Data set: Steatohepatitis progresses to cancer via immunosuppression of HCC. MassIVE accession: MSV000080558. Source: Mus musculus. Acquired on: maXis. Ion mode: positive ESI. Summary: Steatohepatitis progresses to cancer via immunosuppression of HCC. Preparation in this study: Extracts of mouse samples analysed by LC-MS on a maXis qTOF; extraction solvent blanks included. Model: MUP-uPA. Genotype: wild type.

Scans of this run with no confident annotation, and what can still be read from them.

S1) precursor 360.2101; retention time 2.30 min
84.0806 19 C5H10N+
86.0960 71 C5H12N+
101.0711 9 C4H9N2O+
116.0678 18
118.0841 13 C5H12NO2+
120.0807 19 C8H10N+
129.1002 13 C6H13N2O+
132.1022 9 C6H14NO2+
141.1002 8 C7H13N2O+
147.1099 11
156.0979 12
169.0953 8 C8H13N2O2+
175.1174 24
183.1103 9 C9H15N2O2+
197.1271 34 C10H17N2O2+
201.1227 100 C9H17N2O3+
202.1244 12
215.1380 29 C10H19N2O3+
217.1329 10 C13H17N2O+
227.0639 10
228.1332 16 C10H18N3O3+
229.1162 23 C10H17N2O4+
242.1473 21 C11H20N3O3+
243.1311 22 C11H19N2O4+
244.1566 17
245.1273 15 C14H17N2O2+
246.1543 13
309.1678 9
342.1954 17
349.6955 11
350.6925 8
357.1711 12
357.8883 8
358.2025 22
358.7037 39
360.2103 28 precursor
Result: Likely formula C16H29N3O6 ([M+H]+, ion C16H30N3O6+). This scan alone may not settle the call.

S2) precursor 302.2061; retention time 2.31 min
84.0793 1
86.0961 38 C5H12N+
87.0999 2
116.0662 1
118.0853 6 C5H12NO2+
120.0798 6 C8H10N+
129.1022 4 C6H13N2O+
130.0857 2
132.1007 4 C6H14NO2+
136.0769 2
143.1160 20 C7H15N2O+
144.1096 1
147.1131 4
157.1325 67 C8H17N2O+
158.1342 8
171.1117 37 C8H15N2O2+
172.1160 4
175.1185 1
185.1273 100 C9H17N2O2+
186.1306 9
201.1223 3
202.1298 1
203.1377 5 C9H19N2O3+ (C5H9NO lost)
204.1458 1
207.1159 1
213.0954 1
215.1366 1
231.1684 13 C11H23N2O3+ (C3H5NO lost)
232.1700 2
244.1661 2
267.1341 1
283.1690 1
284.1943 2
300.1947 2
300.7032 2
302.2053 26 precursor
Result: Likely formula C14H27N3O4 ([M+H]+, ion C14H28N3O4+).

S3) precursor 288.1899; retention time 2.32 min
84.0821 15
86.0964 100 C5H12N+
88.0377 12 C3H6NO2+
104.0503 13
110.0706 40 C5H8N3+
115.0828 18
116.0703 63 C5H10NO2+
120.0790 73 C8H10N+
121.0857 12 C5H13O3+
129.0999 79 C6H13N2O+
130.0701 12
132.0998 40 C6H14NO2+
133.1000 16 C10H13+
134.0787 13 C5H12NO3+
141.1026 21 C7H13N2O+
143.1176 48 C7H15N2O+
147.0575 12
147.1079 31
155.0839 26 C12H11+
157.0947 66 C7H13N2O2+
157.1304 23
166.0633 17
171.1139 31
175.1146 22
178.1324 14 C10H16N3+
186.1242 12
189.1172 35
191.1224 13
215.1393 13 C10H19N2O3+ (C3H7NO lost)
223.1544 12
224.1044 14
251.1465 20
260.1980 15
269.1895 15
271.1626 17 C13H23N2O4+ (NH3 lost)
288.1909 55 precursor
Result: Best ion formula, uncertain: C13H26N3O4+. This scan alone may not settle the call.
Candidates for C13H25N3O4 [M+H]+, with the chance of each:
  Ile-Gly-Val, CCC(C)C(N)C(=O)NCC(=O)NC(C(=O)O)C(C)C: 7%
  Gly-Ile-Val, CCC(C)C(NC(=O)CN)C(=O)NC(C(=O)O)C(C)C: 5%
  Gly-Leu-Val, CC(C)CC(NC(=O)CN)C(=O)NC(C(=O)O)C(C)C: 3%
  Leu-Gly-Val, CC(C)CC(N)C(=O)NCC(=O)NC(C(=O)O)C(C)C: 3%
  something else: 82%

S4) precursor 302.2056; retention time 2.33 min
84.0831 3
86.0961 37 C5H12N+
87.0992 2
104.0511 2
116.0713 2
118.0845 8 C5H12NO2+
120.0817 4
129.1017 3
132.1031 2
134.0807 2
143.1168 9 C7H15N2O+
147.1147 2
157.1320 66 C8H17N2O+
158.1367 7
171.1098 23
172.1172 2
173.0976 2
173.1269 2
185.1270 100 C9H17N2O2+
186.1321 12
187.1385 1
189.1231 3
201.1200 2
203.1405 2
215.1330 2
231.1678 11 C11H23N2O3+ (C3H5NO lost)
236.1013 2
243.1709 1
244.1624 2
247.1688 1
253.1267 2
282.1707 3
284.1896 2
300.1895 2
300.6949 3
302.2048 26 precursor
Result: Likely formula C14H27N3O4 ([M+H]+, ion C14H28N3O4+).

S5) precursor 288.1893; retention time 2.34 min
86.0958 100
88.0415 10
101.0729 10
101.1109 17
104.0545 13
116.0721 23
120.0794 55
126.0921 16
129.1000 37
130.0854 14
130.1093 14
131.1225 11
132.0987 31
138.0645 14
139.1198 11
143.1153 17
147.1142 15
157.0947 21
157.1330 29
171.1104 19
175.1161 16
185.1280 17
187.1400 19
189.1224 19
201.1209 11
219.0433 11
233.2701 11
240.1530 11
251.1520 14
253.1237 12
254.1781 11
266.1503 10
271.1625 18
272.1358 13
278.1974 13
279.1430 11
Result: Precursor loses NH3 to 271.1625. Candidate ion formulas, none certain: C13H26N3O4+ 0.71. Top candidate: [M+H]+ of C13H25N3O4. If C13H26N3O4+: peaks explained: 271.1625 C13H23N2O4+, 201.1209 C9H17N2O3+, 189.1224 C8H17N2O3+, 185.1280 C9H17N2O2+, 171.1104 C8H15N2O2+, 157.1330 C8H17N2O+, 157.0947 C7H13N2O2+, 147.1142 C11H15+, 138.0645 C6H8N3O+, 130.0854 C6H12NO2+, 129.1000 C6H13N2O+, 120.0794 C8H10N+, 86.0958 C5H12N+.

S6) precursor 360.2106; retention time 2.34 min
84.0808 25 C5H10N+
86.0966 100 C5H12N+
100.0746 18 C5H10NO+
116.0698 46 C5H10NO2+
118.0857 20 C5H12NO2+
120.0795 89 C8H10N+
129.1012 32 C6H13N2O+
130.0846 16 C6H12NO2+
143.1169 22 C7H15N2O+
147.1104 18 C6H15N2O2+
157.1359 16
173.1251 13
187.1046 13 C8H15N2O3+
187.1425 19 C9H19N2O2+
201.1208 35 C9H17N2O3+
213.1187 15
215.1365 39 C10H19N2O3+
217.1384 23
217.1516 22 C10H21N2O3+
228.1303 40
229.1184 54 C10H17N2O4+
242.1498 28
243.1302 46 C11H19N2O4+
244.1641 41 C11H22N3O3+
247.1199 12
248.1561 16
249.1199 17 C13H17N2O3+
309.1684 39
309.6723 15
328.1945 12
342.1884 18
355.2067 15
358.1402 13
358.2080 26
358.7018 46
360.2058 49
Result: Likely formula C16H29N3O6 ([M+H]+, ion C16H30N3O6+). This scan alone may not settle the call.

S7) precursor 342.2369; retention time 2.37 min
86.0965 100 C5H12N+
87.0988 8
116.0698 95 C5H10NO2+
120.0801 11 C8H10N+
124.0754 6 C7H10NO+
129.1007 21 C6H13N2O+
136.0739 14 C8H10NO+
147.1166 10 C11H15+
157.1343 13
187.1409 9
197.1621 6 C11H21N2O+
199.1806 75 C11H23N2O+
200.1819 8
212.1035 7
213.1196 24
215.1369 6 C10H19N2O3+
227.1745 87 C12H23N2O2+
228.1727 18 C16H22N+
229.1548 14 C11H21N2O3+
237.1275 8
244.1662 19
246.0421 20
247.0559 8
251.1541 7
258.0442 10
259.0518 6
294.0464 32
306.0466 35
307.0433 12
309.1441 27
326.1689 17
327.1785 6
340.1595 7
340.1835 7
340.2199 7
342.2322 25 precursor
Result: Best ion formula, uncertain: C17H32N3O4+.
Candidates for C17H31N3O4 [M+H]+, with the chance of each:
  Ile-Ile-Pro, CCC(C)C(N)C(=O)NC(C(=O)N1CCCC1C(=O)O)C(C)CC: 15%
  Ile-Leu-Pro, CCC(C)C(N)C(=O)NC(CC(C)C)C(=O)N1CCCC1C(=O)O: 12%
  Leu-Ile-Pro, CCC(C)C(NC(=O)C(N)CC(C)C)C(=O)N1CCCC1C(=O)O: 12%
  Leu-Leu-Pro, CC(C)CC(N)C(=O)NC(CC(C)C)C(=O)N1CCCC1C(=O)O: 11%
  something else: 50%

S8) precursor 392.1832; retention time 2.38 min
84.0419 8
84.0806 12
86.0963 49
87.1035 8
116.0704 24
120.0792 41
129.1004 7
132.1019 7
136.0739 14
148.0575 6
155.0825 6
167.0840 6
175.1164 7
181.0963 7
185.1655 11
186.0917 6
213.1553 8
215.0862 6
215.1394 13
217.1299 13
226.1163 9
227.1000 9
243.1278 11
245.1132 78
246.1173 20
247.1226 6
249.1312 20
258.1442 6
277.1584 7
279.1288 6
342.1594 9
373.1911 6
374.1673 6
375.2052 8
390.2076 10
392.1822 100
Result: Low-mass fragments fit 116.0704 C5H10NO2+, 86.0963 C5H12N+, 84.0806 C5H10N+. Possible markers: 86.0963 (leucine or isoleucine immonium), 84.0806 (lysine or pipecolate immonium).

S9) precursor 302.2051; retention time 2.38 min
84.0789 10 C5H10N+
86.0959 89 C5H12N+
102.0529 10 C4H8NO2+
116.0715 21
120.0765 24 C3H10N3O2+
129.0992 24
132.0800 31 C9H10N+
138.0928 11
144.0793 37 C10H10N+
147.1127 21 C6H15N2O2+
155.0850 11 C12H11+
156.1005 15 C8H14NO2+
157.1320 34 C8H17N2O+
159.0885 100
160.0924 17
170.0583 35
171.1106 22 C8H15N2O2+
172.0700 10 C6H10N3O3+
181.1246 10
183.1145 10
184.0954 18 C9H14NO3+
185.1271 31 C9H17N2O2+
188.0672 24
197.1386 10
199.1743 12
200.1391 9
203.1365 17 C9H19N2O3+ (C5H9NO lost)
205.0990 17
207.1069 10
209.1191 10
233.1120 9
261.1605 12
287.1339 76
288.1393 11
300.1819 9
302.2070 39 precursor
Result: Likely formula C14H27N3O4 ([M+H]+, ion C14H28N3O4+). This scan alone may not settle the call.
Candidates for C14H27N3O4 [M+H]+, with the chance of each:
  Ala-Leu-Val, CC(C)CC(NC(=O)C(C)N)C(=O)NC(C(=O)O)C(C)C: 15%
  Ala-Ile-Val, CCC(C)C(NC(=O)C(C)N)C(=O)NC(C(=O)O)C(C)C: 8%
  Ala-Val-Leu, CC(C)CC(NC(=O)C(NC(=O)C(C)N)C(C)C)C(=O)O: 3%
  something else: 74%

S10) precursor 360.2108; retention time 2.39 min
84.0804 20 C5H10N+
86.0965 85 C5H12N+
102.0535 17 C4H8NO2+
116.0704 56 C5H10NO2+
118.0856 13 C5H12NO2+
120.0797 92 C8H10N+
129.0998 26 C6H13N2O+
132.1011 27 C6H14NO2+
141.0628 14
143.1177 14 C7H15N2O+
147.1111 23 C6H15N2O2+
171.1125 13 C8H15N2O2+
175.1077 17 C7H15N2O3+
185.1270 16 C9H17N2O2+
189.1227 25 C8H17N2O3+
191.1174 15 C11H15N2O+
213.1566 25 C11H21N2O2+
215.1390 42 C10H19N2O3+
217.1331 19 C13H17N2O+
219.1468 13 C13H19N2O+
221.1288 28
228.1332 19 C10H18N3O3+
229.0827 15
229.1152 50 C10H17N2O4+
243.1306 100 C11H19N2O4+
244.1383 21
245.1264 19 C14H17N2O2+
246.1417 13 C10H20N3O4+
247.1327 29 C15H19O3+
249.1203 19 C13H17N2O3+
261.1431 17 C11H21N2O5+ (C5H9NO lost)
272.1726 13
309.1865 12
358.1993 33
358.2183 31
360.2112 75 precursor
Result: Likely formula C16H29N3O6 ([M+H]+, ion C16H30N3O6+).

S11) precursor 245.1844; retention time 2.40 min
86.0961 77 C5H12N+
87.0998 4
129.1037 1
132.1007 4 C6H14NO2+
199.1804 3 C11H23N2O+ (CH2O2 lost)
245.1844 100 precursor
Result: [M+H]+ of C12H24N2O3; a weak lead is H-Leu-Ile-OH, CCC(C)C(NC(=O)C(N)CC(C)C)C(=O)O or something close to it. Class: Carboxylic acids and derivatives.
Candidates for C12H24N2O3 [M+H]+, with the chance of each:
  Isoleucylisoleucine, CCC(C)C(N)C(=O)NC(C(=O)O)C(C)CC: 6%
  Leucylleucine, CC(C)CC(N)C(=O)NC(CC(C)C)C(=O)O: 5%
  H-Leu-Ile-OH, CCC(C)C(NC(=O)C(N)CC(C)C)C(=O)O: 5%
  H-Ile-Leu-OH, CCC(C)C(N)C(=O)NC(CC(C)C)C(=O)O: 4%
  something else: 80%

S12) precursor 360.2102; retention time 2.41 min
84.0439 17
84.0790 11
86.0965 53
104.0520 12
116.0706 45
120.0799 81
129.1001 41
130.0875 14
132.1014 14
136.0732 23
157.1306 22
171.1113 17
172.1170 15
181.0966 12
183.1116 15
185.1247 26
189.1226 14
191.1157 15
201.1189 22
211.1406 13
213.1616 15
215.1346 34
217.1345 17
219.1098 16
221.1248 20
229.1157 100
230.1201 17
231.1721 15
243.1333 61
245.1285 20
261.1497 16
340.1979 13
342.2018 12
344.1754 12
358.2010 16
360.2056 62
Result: Precursor loses C8H13NO5 to 157.1306. Low-mass fragments fit 120.0799 C8H10N+, 116.0706 C5H10NO2+, 86.0965 C5H12N+, 84.0790 C5H10N+, 84.0439 C4H6NO+. Possible markers: 120.0799 (phenylalanine immonium), 86.0965 (leucine or isoleucine immonium), 84.0439 (glutamate or glutamine fragment).

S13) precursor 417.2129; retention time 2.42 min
86.0963 11 C5H12N+
116.0689 9 C5H10NO2+
120.0785 26 C8H10N+
121.0839 6
127.0864 5 C6H11N2O+
129.1002 7 C6H13N2O+
131.0883 3
136.0740 5 C8H10NO+
155.0794 9 C7H11N2O2+
157.1302 5
159.0908 7 C10H11N2+
169.1311 4 C9H17N2O+
171.1120 3 C8H15N2O2+
173.0894 52 C7H13N2O3+
173.1312 4 C13H17+
175.1154 4
183.1156 4 C14H15+
185.1262 5 C9H17N2O2+
217.1305 15 C13H17N2O+
243.1315 3 C11H19N2O4+
245.1278 26 C14H17N2O2+
258.1813 4
270.1433 56 C12H20N3O4+
271.1433 5 C16H19N2O2+
276.1960 4 C17H26NO2+
280.1302 4 C18H18NO2+
299.1784 3
300.1525 3 C13H22N3O5+
302.1494 7 C16H20N3O3+
303.2220 3
339.1971 3
339.2243 12
399.2100 4
414.6775 3
415.2480 8
417.2128 100 precursor
Result: Likely NC(Cc1ccccc1)C(=O)N1CCCC1C(=O)NCC(=O)N1CCCC1C(=O)O or a close isomer (C21H28N4O5, [M+H]+). Class: Polypeptides.
Candidates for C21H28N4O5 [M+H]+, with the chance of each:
  NC(Cc1ccccc1)C(=O)N1CCCC1C(=O)NCC(=O)N1CCCC1C(=O)O: 71%
  something else: 29%

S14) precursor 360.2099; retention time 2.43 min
86.0955 99 C5H12N+
102.0548 31 C4H8NO2+
110.0715 29 C5H8N3+
115.0872 19 C5H11N2O+
116.0701 100 C5H10NO2+
118.0880 20
120.0800 69 C8H10N+
129.1014 57 C6H13N2O+
132.0996 22 C6H14NO2+
136.0761 20 C8H10NO+
141.1000 19 C7H13N2O+
143.1151 29
150.0553 23 C8H8NO2+
155.0811 24 C7H11N2O2+
157.0938 24
157.1288 32
175.1179 29
197.1256 27 C10H17N2O2+
201.1227 58 C9H17N2O3+
203.1366 39 C9H19N2O3+
213.1610 25
215.1384 28 C10H19N2O3+
221.1273 20
228.1359 23 C15H18NO+
229.1149 100 C10H17N2O4+
229.1549 20 C11H21N2O3+
230.1145 22 C14H16NO2+
243.1313 72 C11H19N2O4+
245.1258 61 C14H17N2O2+
255.1449 34
261.1476 49
272.1688 28
318.1830 19
326.7087 56
327.2055 25
358.2176 30
Result: Likely formula C16H29N3O6 ([M+H]+, ion C16H30N3O6+). This scan alone may not settle the call.

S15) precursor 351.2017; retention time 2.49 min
86.0961 83 C5H12N+
110.0710 26 C5H8N3+
116.0708 16 C5H10NO2+
120.0792 61 C8H10N+
123.0541 94 C6H7N2O+
129.1007 17 C6H13N2O+
130.0854 18 C6H12NO2+
136.0742 18 C8H10NO+
147.1098 19
155.0758 19
159.1133 47
170.0751 12
171.1166 17 C13H15+
183.1461 11 C10H19N2O+
187.1060 47 C8H15N2O3+
193.0994 12 C15H13+
199.1808 10 C11H23N2O+
201.1223 11 C9H17N2O3+
203.1378 13 C9H19N2O3+
208.1500 12
213.1624 12
215.1393 15 C10H19N2O3+
227.1962 12
229.1224 13 C15H17O2+
233.1641 42 C14H21N2O+
235.1010 19
236.1358 100 C12H18N3O2+
237.0832 18 C11H13N2O4+
237.1216 14 C12H17N2O3+
252.0779 10
253.1632 15 C12H21N4O2+ (C5H6O2 lost)
261.1545 15 C10H21N4O4+ (C7H6 lost)
262.1628 12
290.1310 15
345.2192 15
351.2024 31 precursor
Result: Likely formula C17H26N4O4 ([M+H]+, ion C17H27N4O4+). This scan alone may not settle the call.

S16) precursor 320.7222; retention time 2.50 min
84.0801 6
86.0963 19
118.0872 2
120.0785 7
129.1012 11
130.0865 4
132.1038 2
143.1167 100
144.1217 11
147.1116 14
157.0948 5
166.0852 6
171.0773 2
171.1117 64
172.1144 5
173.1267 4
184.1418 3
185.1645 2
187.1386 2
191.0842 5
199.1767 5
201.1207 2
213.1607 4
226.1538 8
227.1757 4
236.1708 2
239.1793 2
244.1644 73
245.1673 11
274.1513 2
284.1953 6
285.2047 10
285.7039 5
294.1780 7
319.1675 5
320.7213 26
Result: Low-mass fragments fit 86.0963 C5H12N+, 84.0801 C5H10N+. Possible markers: 86.0963 (leucine or isoleucine immonium).
